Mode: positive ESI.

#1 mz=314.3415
#1 [314.341,100] (C20H44NO+ precursor)
#2 [274.158,23]
#3 [58.066,19] (C3H8N+)
#4 [76.076,19] (C3H10NO+)
#5 [57.071,19] (C4H9+)
#6 [312.362,18]
#7 [71.086,16] (C5H11+)
#8 [312.325,14]
#9 [95.086,10] (C7H11+)
#10 [85.102,9] (C6H13+)
#11 [81.070,7] (C6H9+)
#12 [62.061,6] (C2H8NO+)
#13 [109.101,6] (C8H13+)
#14 [83.086,5] (C6H11+)
#15 [67.055,5] (C5H7+)
#16 [57.034,5] (C3H5O+)
#17 [296.330,5]
#18 [84.960,5]
#19 [97.101,4] (C7H13+)
#20 [69.070,4] (C5H9+)
#21 [275.162,4]
#22 [123.117,4] (C9H15+ loss of C11H29NO)
ID: Tentative composition C20H44NO+. Retention time: 3100 s.

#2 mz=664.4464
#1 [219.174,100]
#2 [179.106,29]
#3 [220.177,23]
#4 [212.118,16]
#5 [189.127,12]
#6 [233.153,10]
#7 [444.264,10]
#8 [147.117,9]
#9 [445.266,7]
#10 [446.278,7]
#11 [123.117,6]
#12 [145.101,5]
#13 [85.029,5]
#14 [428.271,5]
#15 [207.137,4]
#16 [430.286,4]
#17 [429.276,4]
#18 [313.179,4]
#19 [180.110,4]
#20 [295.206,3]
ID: Fragments with one fitting formula: 147.117 C11H15+, 145.101 C11H13+, 123.117 C9H15+. Retention time: 3098 s.

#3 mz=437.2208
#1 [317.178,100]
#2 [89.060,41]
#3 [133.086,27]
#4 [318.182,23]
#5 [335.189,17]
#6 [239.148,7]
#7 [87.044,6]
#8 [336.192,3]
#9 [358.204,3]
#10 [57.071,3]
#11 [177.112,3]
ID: Fragments with one fitting formula: 133.086 C6H13O3+, 89.060 C4H9O2+, 87.044 C4H7O2+. Possible markers: 133.086 (polyethylene glycol unit), 89.060 (polyethylene glycol unit). Retention time: 3106 s.

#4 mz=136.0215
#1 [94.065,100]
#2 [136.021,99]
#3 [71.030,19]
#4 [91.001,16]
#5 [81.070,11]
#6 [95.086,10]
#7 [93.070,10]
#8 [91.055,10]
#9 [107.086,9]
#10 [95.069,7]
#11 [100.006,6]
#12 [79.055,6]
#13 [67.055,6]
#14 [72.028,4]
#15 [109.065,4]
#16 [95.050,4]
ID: Tentative composition C7H6NS+. This spectrum alone may not be enough to confirm it. Some main peaks are unassigned, so the spectrum may be mixed. Retention time: 3106 s.

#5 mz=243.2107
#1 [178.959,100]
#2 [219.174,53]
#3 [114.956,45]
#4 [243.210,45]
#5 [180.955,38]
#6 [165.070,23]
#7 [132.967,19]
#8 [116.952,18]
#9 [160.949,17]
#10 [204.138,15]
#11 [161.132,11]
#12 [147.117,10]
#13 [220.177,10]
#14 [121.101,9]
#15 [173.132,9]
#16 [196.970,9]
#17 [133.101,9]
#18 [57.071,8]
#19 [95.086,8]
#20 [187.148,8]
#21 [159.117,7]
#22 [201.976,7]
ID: Tentative composition C18H27+. May be an in-source fragment. Some main peaks are unassigned, so the spectrum may be mixed. Retention time: 3106 s.

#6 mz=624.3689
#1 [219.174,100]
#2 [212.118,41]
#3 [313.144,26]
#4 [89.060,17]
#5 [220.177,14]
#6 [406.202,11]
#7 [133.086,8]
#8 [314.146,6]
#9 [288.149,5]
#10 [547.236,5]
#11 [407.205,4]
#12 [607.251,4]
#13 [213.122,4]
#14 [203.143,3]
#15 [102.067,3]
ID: Fragments with one fitting formula: 133.086 C6H13O3+, 89.060 C4H9O2+. Possible markers: 89.060 (polyethylene glycol unit). Retention time: 3104 s.

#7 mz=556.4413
#1 [89.060,100] (C4H9O2+)
#2 [133.086,56] (C6H13O3+)
#3 [219.174,13] (C15H23O+)
#4 [177.112,9] (C8H17O4+)
#5 [317.178,6]
#6 [87.044,5] (C4H7O2+)
#7 [57.071,5] (C4H9+)
#8 [71.086,5] (C5H11+)
#9 [90.063,4]
#10 [134.089,3]
ID: Tentatively Octaethylene glycol monododecyl ether, CCCCCCCCCCCCOCCOCCOCCOCCOCCOCCOCCOCCO or a related isomer (C28H58O9, [M+NH4]+). Class: Organooxygen compounds. Retention time: 3106 s.
Chance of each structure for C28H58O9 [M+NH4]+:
- Octaethylene glycol monododecyl ether, CCCCCCCCCCCCOCCOCCOCCOCCOCCOCCOCCOCCO 0.40
- something else 0.60

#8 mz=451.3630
#1 [89.060,100]
#2 [212.118,61]
#3 [133.086,35]
#4 [57.071,27] (C4H9+)
#5 [71.086,23] (C5H11+)
#6 [195.091,16]
#7 [85.102,16] (C6H13+)
#8 [219.174,13] (C15H23O+)
#9 [213.121,11]
#10 [95.086,7] (C7H11+)
#11 [119.060,6]
#12 [81.070,6] (C6H9+)
#13 [90.063,6]
#14 [94.065,5]
#15 [177.112,5]
#16 [73.065,4] (C4H9O+)
#17 [109.101,4] (C8H13+)
#18 [69.070,4] (C5H9+)
#19 [123.116,4] (C9H15+)
#20 [97.101,4] (C7H13+)
#21 [88.022,4]
#22 [83.086,4]
ID: Tentatively Hexaethylene glycol monododecyl ether, CCCCCCCCCCCCOCCOCCOCCOCCOCCOCCO or a related isomer (C24H50O7, [M+H]+). Class: Organooxygen compounds. Retention time: 3099 s.
Chance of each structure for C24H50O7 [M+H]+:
- Hexaethylene glycol monododecyl ether, CCCCCCCCCCCCOCCOCCOCCOCCOCCOCCO 0.50
- something else 0.50

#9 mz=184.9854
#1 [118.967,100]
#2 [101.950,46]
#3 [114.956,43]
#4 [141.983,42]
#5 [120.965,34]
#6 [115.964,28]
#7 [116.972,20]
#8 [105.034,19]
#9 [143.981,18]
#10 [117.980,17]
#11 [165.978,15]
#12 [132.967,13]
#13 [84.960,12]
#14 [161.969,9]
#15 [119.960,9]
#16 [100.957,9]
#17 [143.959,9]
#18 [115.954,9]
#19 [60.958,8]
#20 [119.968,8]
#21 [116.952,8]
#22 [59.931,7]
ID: Likely inorganic or metal-containing ion. Retention time: 3101 s.

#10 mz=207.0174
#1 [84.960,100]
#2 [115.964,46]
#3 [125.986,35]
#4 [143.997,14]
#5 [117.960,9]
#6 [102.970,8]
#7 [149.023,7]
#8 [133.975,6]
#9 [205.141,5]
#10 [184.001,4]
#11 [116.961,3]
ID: Likely inorganic or metal-containing ion. Retention time: 3093 s.

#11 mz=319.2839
#1 [89.060,100]
#2 [57.071,41] (C4H9+)
#3 [71.086,26] (C5H11+)
#4 [85.102,16] (C6H13+)
#5 [133.086,10]
#6 [151.097,8] (C6H15O4+ loss of C12H24)
#7 [219.174,7]
#8 [192.910,7]
#9 [90.063,5]
#10 [215.927,5]
#11 [69.070,5] (C5H9+)
#12 [81.070,4] (C6H9+)
#13 [109.101,4] (C8H13+)
#14 [95.086,4]
#15 [174.900,4]
#16 [107.070,3]
#17 [123.117,3]
ID: [M+H]+ of C18H38O4; probably Triethylene Glycol Monododecyl Ether, CCCCCCCCCCCCOCCOCCOCCO or a near isomer. Class: Organooxygen compounds. Retention time: 3101 s.
Chance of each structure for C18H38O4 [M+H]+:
- Triethylene Glycol Monododecyl Ether, CCCCCCCCCCCCOCCOCCOCCO 0.39
- something else 0.61

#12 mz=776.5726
#1 [89.060,100] (C4H9O2+)
#2 [390.079,67]
#3 [133.086,33] (C6H13O3+)
#4 [71.086,23] (C5H11+)
#5 [57.071,22] (C4H9+)
#6 [85.102,16] (C6H13+)
#7 [87.044,15] (C4H7O2+)
#8 [388.082,13]
#9 [391.082,13]
#10 [117.091,9] (C6H13O2+)
#11 [73.065,9] (C4H9O+)
#12 [389.085,8]
#13 [392.076,7]
#14 [219.174,6] (C15H23O+)
#15 [177.112,5] (C8H17O4+)
#16 [90.063,3]
#17 [99.117,3]
ID: C38H82NO14+; most likely C38H78O14 as [M+NH4]+. No structure assigned. Class: Organooxygen compounds. Retention time: 3102 s.
Chance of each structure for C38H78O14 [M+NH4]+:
- CCCCCCCCCCCCOCCOCCOCCOCCOCCOCCOCCOCCOCCOCCOCCOCCOCCO 0.47
- something else 0.53

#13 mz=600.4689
#1 [89.060,100] (C4H9O2+)
#2 [133.086,53] (C6H13O3+)
#3 [340.321,17]
#4 [177.112,11] (C8H17O4+)
#5 [123.117,9] (C9H15+)
#6 [81.070,6] (C6H9+)
#7 [121.101,6] (C9H13+)
#8 [107.086,6] (C8H11+)
#9 [87.044,6] (C4H7O2+)
#10 [167.106,5] (C10H15O2+)
#11 [119.086,5] (C9H11+)
#12 [57.071,5] (C4H9+)
#13 [283.262,5]
#14 [145.101,5] (C11H13+)
#15 [90.063,4]
#16 [71.086,4] (C5H11+)
#17 [93.070,4]
#18 [95.086,4]
#19 [341.326,4]
#20 [109.102,4]
#21 [134.089,3]
#22 [219.175,3]
ID: [M+NH4]+ of C30H62O10; probably Polidocanol, CCCCCCCCCCCCOCCOCCOCCOCCOCCOCCOCCOCCOCCO or a near isomer. Retention time: 3096 s.
Chance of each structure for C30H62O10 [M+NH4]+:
- Polidocanol, CCCCCCCCCCCCOCCOCCOCCOCCOCCOCCOCCOCCOCCO 0.77
- something else 0.23

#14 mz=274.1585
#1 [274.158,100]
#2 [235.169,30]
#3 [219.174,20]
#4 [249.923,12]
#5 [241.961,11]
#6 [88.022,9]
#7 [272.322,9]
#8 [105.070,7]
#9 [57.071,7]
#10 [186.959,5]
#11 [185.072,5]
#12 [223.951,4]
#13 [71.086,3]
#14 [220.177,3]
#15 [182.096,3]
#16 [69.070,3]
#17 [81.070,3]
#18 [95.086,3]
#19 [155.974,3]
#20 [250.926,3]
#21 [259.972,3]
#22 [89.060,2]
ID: Fragments with one fitting formula: 105.070 C8H9+, 95.086 C7H11+, 89.060 C4H9O2+, 81.070 C6H9+, 71.086 C5H11+, 69.070 C5H9+. Retention time: 3097 s.

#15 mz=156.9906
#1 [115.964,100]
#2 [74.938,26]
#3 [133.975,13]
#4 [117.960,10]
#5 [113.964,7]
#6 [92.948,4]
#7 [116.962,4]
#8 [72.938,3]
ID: Likely inorganic or metal-containing ion. Retention time: 3106 s.

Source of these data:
Species: Nelumbo nucifera
MS platform: Q Exactive
Study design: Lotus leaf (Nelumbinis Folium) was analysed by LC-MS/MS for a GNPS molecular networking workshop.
Method: Q Exactive
Material: leaf
Project: Workshop molecular network
Accession: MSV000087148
